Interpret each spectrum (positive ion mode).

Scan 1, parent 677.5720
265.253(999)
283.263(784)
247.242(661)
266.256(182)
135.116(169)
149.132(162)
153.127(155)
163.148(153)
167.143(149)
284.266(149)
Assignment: Candidate ion formulas, none certain: C42H77O6+ (score 0.77, explains 87%). Top candidate: [M+H]+ of C42H76O6. If C42H77O6+: fragment formulas: 283.263 C18H35O2+, 265.253 C18H33O+, 247.242 C18H31+, 167.143 C11H19O+, 163.148 C12H19+, 153.127 C10H17O+, 149.132 C11H17+, 135.116 C10H15+. Observed at 533 s.

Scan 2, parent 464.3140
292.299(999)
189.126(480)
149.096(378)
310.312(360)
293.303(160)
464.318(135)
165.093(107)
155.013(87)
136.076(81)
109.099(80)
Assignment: Tentatively the lipid LPE O-18:2 (C23H46NO6P, [M+H]+). Estimated probability 0.61. Observed at 469 s.
Annotated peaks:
464.318 C23H47NO6P+ precursor
292.299 C20H38N+
149.096 C10H13O+
136.076 C8H10NO+

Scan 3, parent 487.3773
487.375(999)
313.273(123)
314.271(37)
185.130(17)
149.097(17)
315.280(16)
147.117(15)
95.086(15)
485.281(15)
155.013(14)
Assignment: C29H52NaO4+; most likely C29H52O4 as [M+Na]+. No structure assigned. Another ion of the same compound would help confirm this. Estimated probability 0.71. Observed at 457 s.
Annotated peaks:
487.375 C29H52NaO4+ precursor
313.273 C19H37O3+
149.097 C10H13O+
147.117 C11H15+
95.086 C7H11+

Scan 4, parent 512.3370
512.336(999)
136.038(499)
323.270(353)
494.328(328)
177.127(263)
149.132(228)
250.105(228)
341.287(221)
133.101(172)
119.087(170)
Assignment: Ion formula probably C31H46NO5+. A better scan would help confirm this. Observed at 511 s.

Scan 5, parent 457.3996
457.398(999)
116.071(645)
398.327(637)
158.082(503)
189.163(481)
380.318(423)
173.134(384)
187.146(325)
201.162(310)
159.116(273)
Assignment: Precursor loses C3H9N to 398.327. Fragments with one fitting formula: 159.116 C12H15+, 116.071 C5H10NO2+. Observed at 400 s.

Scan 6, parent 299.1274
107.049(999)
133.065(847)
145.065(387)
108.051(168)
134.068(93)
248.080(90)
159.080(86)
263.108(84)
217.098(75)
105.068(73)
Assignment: Ion formula probably C18H19O4+. A better scan would help confirm this. Estimated probability 0.78. Observed at 247 s.
Annotated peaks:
263.108 C18H15O2+ (2 H2O lost)
159.080 C11H11O+
145.065 C10H9O+
133.065 C9H9O+
107.049 C7H7O+

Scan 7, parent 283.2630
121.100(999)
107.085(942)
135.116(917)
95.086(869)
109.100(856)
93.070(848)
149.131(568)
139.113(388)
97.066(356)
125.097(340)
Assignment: C18H35O2+; most likely C18H34O2 as [M+H]+. No structure assigned. Estimated probability 0.87. Observed at 533 s.
Annotated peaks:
149.131 C11H17+
135.116 C10H15+
125.097 C8H13O+
121.100 C9H13+
109.100 C8H13+
107.085 C8H11+
95.086 C7H11+
93.070 C7H9+

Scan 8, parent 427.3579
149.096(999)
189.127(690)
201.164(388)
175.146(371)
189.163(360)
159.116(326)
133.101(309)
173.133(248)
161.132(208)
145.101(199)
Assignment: C29H47O2+; most likely C29H46O2 as [M+H]+. No structure assigned. Estimated probability 0.81. Observed at 482 s.
Annotated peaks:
201.164 C15H21+
189.163 C14H21+
189.127 C13H17O+
173.133 C13H17+
161.132 C12H17+
159.116 C12H15+
149.096 C10H13O+
145.101 C11H13+
133.101 C10H13+

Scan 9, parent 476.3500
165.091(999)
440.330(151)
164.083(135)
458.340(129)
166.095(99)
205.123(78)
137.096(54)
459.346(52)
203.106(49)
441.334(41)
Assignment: Precursor loses H2O to 458.340, 2 H2O to 440.330. Candidate ion formulas, none certain: C30H47NNaO2+ (score 0.10, explains 81%). Observed at 547 s.

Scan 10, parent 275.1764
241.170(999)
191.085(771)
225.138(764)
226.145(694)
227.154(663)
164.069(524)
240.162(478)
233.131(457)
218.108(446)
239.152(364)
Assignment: Candidate ion formulas, none certain: C16H23N2O2+ (score 0.15, explains 40%). Observed at 243 s.

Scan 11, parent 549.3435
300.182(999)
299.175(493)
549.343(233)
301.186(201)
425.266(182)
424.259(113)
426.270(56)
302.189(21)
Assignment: C32H45N4O4+; most likely C32H44N4O4 as [M+H]+. No structure assigned. Class: Tetrapyrroles and derivatives. A better scan would help confirm this. Estimated probability 0.89. Observed at 244 s.
Annotated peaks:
549.343 C32H45N4O4+ precursor
425.266 C25H35N3O3+•
424.259 C25H34N3O3+
300.182 C18H24N2O2+•
299.175 C18H23N2O2+

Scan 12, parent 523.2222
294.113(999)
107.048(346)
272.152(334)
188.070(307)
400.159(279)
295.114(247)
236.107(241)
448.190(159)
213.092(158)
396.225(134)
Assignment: Ion formula probably C32H31N2O5+. Estimated probability 0.69. Observed at 206 s.
Annotated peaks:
448.190 C30H26NO3+ (C2H5NO2 lost)
294.113 C18H16NO3+
272.152 C16H20N2O2+•
236.107 C16H14NO+
213.092 C14H13O2+
188.070 C11H10NO2+

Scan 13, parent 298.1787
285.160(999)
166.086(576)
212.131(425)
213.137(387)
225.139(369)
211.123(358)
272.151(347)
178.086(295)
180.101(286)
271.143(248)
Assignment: No confident match or formula. Observed at 203 s.

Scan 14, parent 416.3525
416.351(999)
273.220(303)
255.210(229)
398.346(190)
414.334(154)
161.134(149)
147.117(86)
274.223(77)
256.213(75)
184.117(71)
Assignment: Composition C27H46NO2+; not identified further. Observed at 286 s.

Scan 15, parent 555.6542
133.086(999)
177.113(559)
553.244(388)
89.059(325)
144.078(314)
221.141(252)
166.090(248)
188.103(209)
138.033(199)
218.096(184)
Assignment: Fragments with one fitting formula: 133.086 C6H13O3+, 89.059 C4H9O2+. Often a marker: 133.086 (polyethylene glycol unit), 89.059 (polyethylene glycol unit); isomers are possible. Observed at 222 s.

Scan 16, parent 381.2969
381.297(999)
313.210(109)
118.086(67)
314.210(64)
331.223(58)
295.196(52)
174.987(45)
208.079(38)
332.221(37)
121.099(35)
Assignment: Composition C21H42NaO4+; not identified further. Another ion of the same compound would help confirm this. Observed at 690 s.

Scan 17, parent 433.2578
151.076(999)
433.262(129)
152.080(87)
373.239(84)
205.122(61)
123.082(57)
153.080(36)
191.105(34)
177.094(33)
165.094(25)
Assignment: Ion formula probably C25H37O6+. A better scan would help confirm this. Estimated probability 0.74. Observed at 627 s.
Annotated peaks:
433.262 C25H37O6+ precursor
205.122 C13H17O2+
151.076 C9H11O2+

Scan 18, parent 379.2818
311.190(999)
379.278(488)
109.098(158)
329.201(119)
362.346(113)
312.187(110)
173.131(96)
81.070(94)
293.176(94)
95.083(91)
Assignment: Composition C21H40NaO4+; not identified further. Another ion of the same compound would help confirm this. Much of the strong signal is not assigned to this ion. Observed at 623 s.

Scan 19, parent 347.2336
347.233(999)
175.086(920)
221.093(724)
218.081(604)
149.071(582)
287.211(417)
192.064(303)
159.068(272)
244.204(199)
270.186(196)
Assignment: C20H31N2O3+; most likely C20H30N2O3 as [M+H]+. No structure assigned. Estimated probability 0.88. Observed at 307 s.
Annotated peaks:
347.233 C20H31N2O3+ precursor
287.211 C18H27N2O+ (C2H4O2 lost)
270.186 C18H24NO+ (C2H7NO2 lost)
218.081 C12H12NO3+
192.064 C10H10NO3+
175.086 C10H11N2O+
159.068 C10H9NO+•
149.071 C8H9N2O+

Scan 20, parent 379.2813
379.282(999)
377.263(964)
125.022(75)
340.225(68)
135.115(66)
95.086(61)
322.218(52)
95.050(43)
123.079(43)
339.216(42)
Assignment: Composition C21H40NaO4+; not identified further. Another ion of the same compound would help confirm this. Observed at 653 s.

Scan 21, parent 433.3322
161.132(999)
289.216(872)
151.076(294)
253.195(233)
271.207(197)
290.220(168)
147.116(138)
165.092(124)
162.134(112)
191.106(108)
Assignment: Likely Chlorogenin, CC1CCC2(OC1)OC1CC3C4CC(O)C5CC(O)CCC5(C)C4CCC3(C)C1C2C or a close isomer (C27H44O4, [M+H]+). Class: Prenol lipids. Estimated probability 0.86. Observed at 550 s.
Possible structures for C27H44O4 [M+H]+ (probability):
Gitogenin, CC1CCC2(OC1)OC1CC3C4CCC5CC(O)C(O)CC5(C)C4CCC3(C)C1C2C (0.30)
5beta-spirostan-1beta,3alpha-diol, CC1CCC2(OC1)OC1CC3C4CCC5CC(O)CC(O)C5(C)C4CCC3(C)C1C2C (0.09)
Digalogenin, CC1CCC2(OC1)OC1C(O)C3C4CCC5CC(O)CCC5(C)C4CCC3(C)C1C2C (0.08)
CC1CCC2(OC1)OC1CC3C4CCC5C(O)C(O)CCC5(C)C4CCC3(C)C1C2C (0.07)
Chlorogenin, CC1CCC2(OC1)OC1CC3C4CC(O)C5CC(O)CCC5(C)C4CCC3(C)C1C2C (0.06)
other (0.40)
Annotated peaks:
289.216 C19H29O2+
191.106 C12H15O2+
165.092 C10H13O2+
161.132 C12H17+
147.116 C11H15+

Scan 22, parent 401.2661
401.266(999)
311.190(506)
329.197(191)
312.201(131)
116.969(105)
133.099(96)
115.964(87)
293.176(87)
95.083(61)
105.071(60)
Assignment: Ion formula probably C23H38NaO4+. A better scan would help confirm this. Observed at 623 s.

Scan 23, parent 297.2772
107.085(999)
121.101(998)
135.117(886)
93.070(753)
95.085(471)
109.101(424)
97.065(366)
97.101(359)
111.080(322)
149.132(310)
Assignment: Tentatively the lipid FA 18:1 methyl ester (C19H36O2, [M+H]+). Estimated probability 0.56. Observed at 672 s.
Annotated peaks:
149.132 C11H17+
135.117 C10H15+
121.101 C9H13+
111.080 C7H11O+
109.101 C8H13+
107.085 C8H11+
97.101 C7H13+
97.065 C6H9O+
95.085 C7H11+
93.070 C7H9+

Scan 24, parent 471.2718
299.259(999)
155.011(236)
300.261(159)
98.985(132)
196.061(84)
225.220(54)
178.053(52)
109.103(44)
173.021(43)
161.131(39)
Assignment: Tentatively the lipid LPG 15:0 (C21H43O9P, [M+H]+). A better scan would help confirm this. Estimated probability 0.56. Observed at 419 s.
Annotated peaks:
299.259 C18H35O3+
225.220 C15H29O+
173.021 C3H10O6P+
155.011 C3H8O5P+

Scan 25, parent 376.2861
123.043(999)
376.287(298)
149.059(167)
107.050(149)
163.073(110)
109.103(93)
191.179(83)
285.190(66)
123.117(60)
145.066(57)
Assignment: Fragments with one fitting formula: 123.117 C9H15+, 107.050 C7H7O+. Observed at 481 s.

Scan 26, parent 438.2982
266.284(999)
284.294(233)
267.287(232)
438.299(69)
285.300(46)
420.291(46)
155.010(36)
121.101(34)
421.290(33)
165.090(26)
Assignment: Tentatively the lipid LPE O-16:1 (C21H44NO6P, [M+H]+). A better scan would help confirm this. Estimated probability 0.54. Observed at 447 s.
Annotated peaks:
438.299 C21H45NO6P+ precursor
284.294 C18H38NO+
266.284 C18H36N+

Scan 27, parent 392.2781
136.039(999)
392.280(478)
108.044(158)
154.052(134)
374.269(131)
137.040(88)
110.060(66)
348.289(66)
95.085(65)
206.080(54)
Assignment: Likely 5-(hexadecanoylamino)-2-hydroxybenzoic acid, CCCCCCCCCCCCCCCC(=O)Nc1ccc(O)c(C(=O)O)c1 or a close isomer (C23H37NO4, [M+H]+). Estimated probability 0.72. Observed at 678 s.
Possible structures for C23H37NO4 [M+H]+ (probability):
5-(hexadecanoylamino)-2-hydroxybenzoic acid, CCCCCCCCCCCCCCCC(=O)Nc1ccc(O)c(C(=O)O)c1 (0.72)
other (0.28)
Annotated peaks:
392.280 C23H38NO4+ precursor
374.269 C23H36NO3+ (H2O lost)
348.289 C22H38NO2+ (CO2 lost)
206.080 C11H12NO3+
136.039 C7H6NO2+
110.060 C6H8NO+
108.044 C6H6NO+
95.085 C7H11+

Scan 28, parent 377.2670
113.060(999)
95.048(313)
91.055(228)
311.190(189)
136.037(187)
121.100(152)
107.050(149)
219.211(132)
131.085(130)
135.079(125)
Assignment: Ion formula probably C23H37O4+. A better scan would help confirm this. Estimated probability 0.82. Observed at 636 s.
Annotated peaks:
219.211 C16H27+
131.085 C10H11+
113.060 C6H9O2+
107.050 C7H7O+
95.048 C6H7O+

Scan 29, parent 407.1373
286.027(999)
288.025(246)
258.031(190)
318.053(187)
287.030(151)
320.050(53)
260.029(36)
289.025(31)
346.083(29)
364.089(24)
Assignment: C20H23ClN2O5, seen as [M+H]+; assigned to Amlodipine metabolite M9, CCOC(=O)c1c(COCCN)nc(C)c(C(=O)OC)c1-c1ccccc1Cl. Much of the strong signal is not assigned to this ion. Observed at 205 s.

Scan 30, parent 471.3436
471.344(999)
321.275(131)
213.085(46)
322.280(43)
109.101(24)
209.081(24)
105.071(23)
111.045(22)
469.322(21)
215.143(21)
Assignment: Ion formula probably C28H48NaO4+. A better scan would help confirm this. Observed at 594 s.

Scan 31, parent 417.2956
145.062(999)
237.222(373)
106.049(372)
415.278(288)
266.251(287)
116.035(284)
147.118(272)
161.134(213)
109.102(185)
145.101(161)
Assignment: Fragments with one fitting formula: 145.101 C11H13+, 116.035 C4H6NO3+, 109.102 C8H13+, 106.049 C3H8NO3+. Observed at 411 s.

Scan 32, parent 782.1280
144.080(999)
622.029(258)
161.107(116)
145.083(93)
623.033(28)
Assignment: Fragments with one fitting formula: 161.107 C10H13N2+, 144.080 C10H10N+. Observed at 48 s.

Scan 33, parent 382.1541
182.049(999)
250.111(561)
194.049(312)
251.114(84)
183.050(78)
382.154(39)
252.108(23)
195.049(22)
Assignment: [M+H]+ of C16H23N5O4S, probably CSc1nc(NCC=C(C)C)c2ncn(C3OC(CO)C(O)C3O)c2n1. Class: Purine nucleosides. Estimated probability 0.75. Observed at 242 s.
Possible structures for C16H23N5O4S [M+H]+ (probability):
CSc1nc(NCC=C(C)C)c2ncn(C3OC(CO)C(O)C3O)c2n1 (0.75)
other (0.25)
Annotated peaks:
382.154 C16H24N5O4S+ precursor
250.111 C11H16N5S+ (*n1cnc2c(NCC=C(C)C)nc(SC)nc21)
182.049 C6H8N5S+

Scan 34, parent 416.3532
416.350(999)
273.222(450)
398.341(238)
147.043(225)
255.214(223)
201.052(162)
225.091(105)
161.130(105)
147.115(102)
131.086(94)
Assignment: [M+H]+ of C27H45NO2; best candidate, uncertain: Tomatidine, CC1CCC2(NC1)OC1CC3C4CCC5CC(O)CCC5(C)C4CCC3(C)C1C2C. Class: Steroids and steroid derivatives. Estimated probability 0.58. Observed at 287 s.
Possible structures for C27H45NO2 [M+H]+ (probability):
Tomatidine, CC1CCC2(NC1)OC1CC3C4CCC5CC(O)CCC5(C)C4CCC3(C)C1C2C (0.58)
Stenophylline B, CC1CCC(C(C)(O)C2CCC3C4CC=C5CC(O)CCC5(C)C4CCC32C)NC1 (0.05)
3-(4-hydroxyphenyl)-N-octadecylprop-2-enamide, CCCCCCCCCCCCCCCCCCNC(=O)C=Cc1ccc(O)cc1 (0.04)
other (0.33)
Annotated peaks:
416.350 C27H46NO2+ precursor
398.341 C27H44NO+ (H2O lost)
273.222 C19H29O+
147.043 C9H7O2+

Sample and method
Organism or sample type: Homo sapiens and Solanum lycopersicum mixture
Mass spectrometer: maXis
Serum percent: 0
Extract: 70/30 methanol/water, SPE Oasis HLB
Material: mixture of human serum (NIST SRM 1950), human fecal extracts and tomato seedling extract
Dataset: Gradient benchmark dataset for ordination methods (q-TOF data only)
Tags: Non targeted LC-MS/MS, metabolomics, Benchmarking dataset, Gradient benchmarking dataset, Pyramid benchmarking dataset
